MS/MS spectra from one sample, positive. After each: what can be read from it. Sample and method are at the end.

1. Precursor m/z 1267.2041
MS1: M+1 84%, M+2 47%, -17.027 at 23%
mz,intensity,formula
139.0911,2,
147.1166,4,
336.3979,2,
357.0468,3,
369.3514,100,C27H45+
370.3570,5,
452.2747,2,
813.2051,3,
Assignment: Ion formula probably C86H156NO4+. This ion alone may not settle the call. (p = 0.83). RT 12.3 min. CE 23.

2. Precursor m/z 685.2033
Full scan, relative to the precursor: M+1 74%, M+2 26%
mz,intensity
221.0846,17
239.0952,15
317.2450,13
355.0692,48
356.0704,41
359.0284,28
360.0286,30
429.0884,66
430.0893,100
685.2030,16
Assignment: Reads as siloxane background ion. (p = 0.95). RT 12.2 min. CE 23.

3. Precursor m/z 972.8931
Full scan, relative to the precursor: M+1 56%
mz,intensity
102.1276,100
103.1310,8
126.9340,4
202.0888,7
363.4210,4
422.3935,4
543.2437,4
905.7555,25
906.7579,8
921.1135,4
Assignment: Ion formula C62H118NO6+; adduct and structure open. This scan alone may not settle the call. (p = 0.91). RT 12.2 min. CE 23.

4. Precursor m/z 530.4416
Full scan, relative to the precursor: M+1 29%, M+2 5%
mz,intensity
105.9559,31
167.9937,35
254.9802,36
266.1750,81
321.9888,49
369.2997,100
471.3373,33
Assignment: Ion formula probably C30H60NO6+. RT 12.2 min. CE 23.

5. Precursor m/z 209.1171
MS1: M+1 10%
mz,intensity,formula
135.0803,87,C9H11O+ loss of C3H6O2
149.0231,2,
209.1171,100,precursor
Assignment: Ion C12H17O3+, likely [M+H]+ of C12H16O3; structure open. (p = 0.84). RT 12.1 min. CE 23.

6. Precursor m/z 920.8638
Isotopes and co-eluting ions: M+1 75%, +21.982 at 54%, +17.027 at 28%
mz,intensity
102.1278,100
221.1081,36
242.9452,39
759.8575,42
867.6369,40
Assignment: Ion formula C58H114NO6+; adduct and structure open. RT 12.2 min. CE 23.

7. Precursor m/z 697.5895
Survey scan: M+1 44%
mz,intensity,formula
94.0861,1,
210.7817,1,
221.0845,1,
224.2628,1,
295.1036,1,
329.2452,13,C20H34NaO2+
352.9886,1,
355.8108,1,
369.1215,1,
697.5889,100,precursor
Assignment: Ion formula probably C47H78NaO2+. (p = 0.60). RT 12.1 min. CE 23.

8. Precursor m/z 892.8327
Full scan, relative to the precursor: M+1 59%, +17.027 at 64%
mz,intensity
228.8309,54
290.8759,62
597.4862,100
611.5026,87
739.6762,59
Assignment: Ion formula probably C56H110NO6+. Some main peaks are unassigned, so the spectrum may be mixed. RT 12.2 min. CE 23.

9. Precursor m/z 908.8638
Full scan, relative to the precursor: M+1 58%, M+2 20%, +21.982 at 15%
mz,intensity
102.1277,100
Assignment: Ion formula C57H114NO6+; adduct and structure open. This scan alone may not settle the call. (p = 0.98). RT 12.1 min. CE 23.

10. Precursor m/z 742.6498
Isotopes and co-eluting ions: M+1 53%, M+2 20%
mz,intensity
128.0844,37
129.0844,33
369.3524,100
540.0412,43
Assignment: Probably CE 24:6, C51H80O2, as [M+NH4]+. RT 12.1 min. CE 23.

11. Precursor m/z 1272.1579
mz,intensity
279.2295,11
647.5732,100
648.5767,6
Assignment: Ion formula probably C86H152NaO4+. Some main peaks are unassigned, so the spectrum may be mixed. RT 12.3 min. CE 23.

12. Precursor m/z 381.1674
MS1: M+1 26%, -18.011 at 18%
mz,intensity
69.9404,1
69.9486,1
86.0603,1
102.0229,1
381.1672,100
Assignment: Ion formula probably C21H26NaO5+. This ion alone may not settle the call. RT 12.1 min. CE 23.

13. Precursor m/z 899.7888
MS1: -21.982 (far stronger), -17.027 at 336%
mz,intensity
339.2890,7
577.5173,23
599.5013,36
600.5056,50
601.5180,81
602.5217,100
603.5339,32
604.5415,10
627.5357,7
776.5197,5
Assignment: Ion formula C57H104NO6+; adduct and structure open. What was isolated is the M+1 isotope of that ion. RT 12.3 min. CE 23.

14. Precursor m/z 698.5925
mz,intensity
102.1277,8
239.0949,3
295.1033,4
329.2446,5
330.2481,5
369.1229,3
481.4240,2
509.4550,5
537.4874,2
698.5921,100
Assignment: Ion formula probably C47H78NaO2+. What was isolated is the M+1 isotope of that ion. The spectrum may be mixed. RT 12.2 min. CE 23.

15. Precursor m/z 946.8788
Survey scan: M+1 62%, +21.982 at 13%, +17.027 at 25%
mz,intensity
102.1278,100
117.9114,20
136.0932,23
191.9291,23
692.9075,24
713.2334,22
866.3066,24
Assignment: Ion formula probably C60H116NO6+. Some main peaks are unassigned, so the spectrum may be mixed. RT 12.3 min. CE 23.

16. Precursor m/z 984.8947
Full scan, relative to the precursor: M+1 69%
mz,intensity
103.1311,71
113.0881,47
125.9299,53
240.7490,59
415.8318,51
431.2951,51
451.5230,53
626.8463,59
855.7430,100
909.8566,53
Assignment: Ion formula probably C63H118NO6+. RT 12.2 min. CE 23.

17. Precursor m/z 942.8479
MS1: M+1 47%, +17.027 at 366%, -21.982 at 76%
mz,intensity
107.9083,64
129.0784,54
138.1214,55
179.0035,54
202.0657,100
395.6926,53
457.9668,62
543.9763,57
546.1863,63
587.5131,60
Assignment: Ion formula probably C60H112NO6+. Some main peaks are unassigned, so the spectrum may be mixed. RT 12.1 min. CE 23.

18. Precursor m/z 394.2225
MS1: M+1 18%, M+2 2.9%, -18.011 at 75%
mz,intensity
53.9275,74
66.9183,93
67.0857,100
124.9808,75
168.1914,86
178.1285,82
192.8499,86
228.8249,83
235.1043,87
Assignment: Ion formula probably C21H32NO6+. This scan alone may not settle the call. Some main peaks are unassigned, so the spectrum may be mixed. RT 12.2 min. CE 23.

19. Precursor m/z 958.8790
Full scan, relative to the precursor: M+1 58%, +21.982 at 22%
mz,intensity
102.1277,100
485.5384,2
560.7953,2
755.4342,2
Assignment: Ion formula probably C61H116NO6+. Class: Glycerolipids. (p = 0.81). RT 12.2 min. CE 23.

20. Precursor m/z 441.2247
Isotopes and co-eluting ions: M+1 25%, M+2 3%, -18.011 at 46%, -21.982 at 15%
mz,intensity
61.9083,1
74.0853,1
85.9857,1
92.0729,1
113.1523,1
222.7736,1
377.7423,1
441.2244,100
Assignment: Ion formula probably C24H34NaO6+. This ion alone may not settle the call. RT 12.2 min. CE 23.

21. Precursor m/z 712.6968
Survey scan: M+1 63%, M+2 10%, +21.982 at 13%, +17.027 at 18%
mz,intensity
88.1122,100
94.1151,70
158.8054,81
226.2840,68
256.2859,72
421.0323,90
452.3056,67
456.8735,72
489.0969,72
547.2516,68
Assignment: Ion formula probably C48H90NO2+. This scan alone may not settle the call. Some main peaks are unassigned, so the spectrum may be mixed. RT 12.3 min. CE 23.

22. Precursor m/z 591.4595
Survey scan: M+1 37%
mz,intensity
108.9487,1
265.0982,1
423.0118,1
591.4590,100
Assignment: Ion formula C34H64NaO6+; adduct and structure open. This ion alone may not settle the call. RT 12.2 min. CE 23.

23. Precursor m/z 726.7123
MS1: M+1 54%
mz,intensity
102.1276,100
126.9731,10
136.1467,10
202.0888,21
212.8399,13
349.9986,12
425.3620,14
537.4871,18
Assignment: Ion formula probably C49H92NO2+. This scan alone may not settle the call. (p = 0.72). RT 12.3 min. CE 23.

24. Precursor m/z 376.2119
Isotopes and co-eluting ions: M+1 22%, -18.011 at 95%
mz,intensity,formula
74.8928,25,
183.1051,29,C13H13N+•
202.0657,50,C15H8N+
209.1182,27,
303.7758,24,
376.2132,100,precursor
Assignment: Ion formula probably C21H30NO5+. This scan alone may not settle the call. (p = 0.80). RT 12.2 min. CE 23.
Possible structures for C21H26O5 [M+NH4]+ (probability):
  Bisphenol A (2,3-dihydroxypropyl) glycidyl ether, CC(C)(c1ccc(OCC(O)CO)cc1)c1ccc(OCC2CO2)cc1 0.30
  none of these 0.70

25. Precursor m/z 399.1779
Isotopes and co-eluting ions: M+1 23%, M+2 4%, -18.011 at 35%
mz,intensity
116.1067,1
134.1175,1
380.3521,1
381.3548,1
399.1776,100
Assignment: Ion formula probably C21H28NaO6+. This ion alone may not settle the call. RT 12.2 min. CE 23.

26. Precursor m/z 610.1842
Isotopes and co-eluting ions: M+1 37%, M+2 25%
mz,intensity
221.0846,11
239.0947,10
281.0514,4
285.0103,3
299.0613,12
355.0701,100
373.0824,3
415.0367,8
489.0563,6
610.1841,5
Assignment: Reads as siloxane background ion. (p = 0.95). RT 12.3 min. CE 23.

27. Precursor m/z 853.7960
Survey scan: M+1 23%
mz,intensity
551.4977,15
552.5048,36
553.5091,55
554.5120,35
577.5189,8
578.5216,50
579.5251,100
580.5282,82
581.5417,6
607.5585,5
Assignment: Ion formula C52H105N2O6+; adduct and structure open. This ion alone may not settle the call. RT 12.3 min. CE 23.

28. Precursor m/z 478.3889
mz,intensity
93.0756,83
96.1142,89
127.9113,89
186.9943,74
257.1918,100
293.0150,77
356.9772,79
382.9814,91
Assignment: Ion formula probably C29H52NO4+. This scan alone may not settle the call. Some main peaks are unassigned, so the spectrum may be mixed. The spectrum may be mixed. RT 12.1 min. CE 23.

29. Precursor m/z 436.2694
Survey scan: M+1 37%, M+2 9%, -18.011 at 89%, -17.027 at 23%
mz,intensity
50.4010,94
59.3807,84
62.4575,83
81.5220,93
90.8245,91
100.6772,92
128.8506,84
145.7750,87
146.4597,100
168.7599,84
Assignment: Ion formula probably C24H38NO6+. This scan alone may not settle the call. Some main peaks are unassigned, so the spectrum may be mixed. RT 12.1 min. CE 23.

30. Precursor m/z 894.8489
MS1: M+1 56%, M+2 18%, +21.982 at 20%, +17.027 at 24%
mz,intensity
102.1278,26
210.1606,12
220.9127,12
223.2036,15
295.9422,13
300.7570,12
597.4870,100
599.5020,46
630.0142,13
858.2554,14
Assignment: Ion formula probably C56H112NO6+. RT 12.2 min. CE 23.

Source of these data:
Organism or sample type: Homo sapiens
Acquired on: Thermo Orbitrap Exploris 240
Study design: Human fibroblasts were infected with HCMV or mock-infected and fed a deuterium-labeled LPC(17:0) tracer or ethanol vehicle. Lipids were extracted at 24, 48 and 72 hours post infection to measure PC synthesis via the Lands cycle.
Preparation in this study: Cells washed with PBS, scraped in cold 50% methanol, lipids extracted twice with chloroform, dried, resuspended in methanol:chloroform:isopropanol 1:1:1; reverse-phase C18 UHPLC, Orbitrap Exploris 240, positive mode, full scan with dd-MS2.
Time: 72 hours post infection
Treatment: mock infection
Strain: HFF-hTERT fibroblasts
Material: cultured fibroblast cells
Study: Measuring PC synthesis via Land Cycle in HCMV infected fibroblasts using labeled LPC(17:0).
